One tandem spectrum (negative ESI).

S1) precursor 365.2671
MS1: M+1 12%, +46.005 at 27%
313.6838; 210 | 283.2647; 1000 "C18H35O2- (C2H3NaO2 lost)" | 212.6855; 177 | 194.8414; 204 | 55.6149; 203
-> Best ion formula, uncertain: C20H38NaO4-. This ion alone may not settle the call. Retention time: 411 s. Energy setting: 30.

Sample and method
Organism: Caenorhabditis elegans
Instrument: Thermo Orbitrap ID-X Tribrid
Time: day 1 adult
Method: negative mode lipidomics, C18
Material: whole worms (day 1 adults)
Medium: NGM plates with OP50, 51 mM NaCl
Genotype: osm-8(dr170) mutant
This injection: sample source: C.Elegans tissue
Study: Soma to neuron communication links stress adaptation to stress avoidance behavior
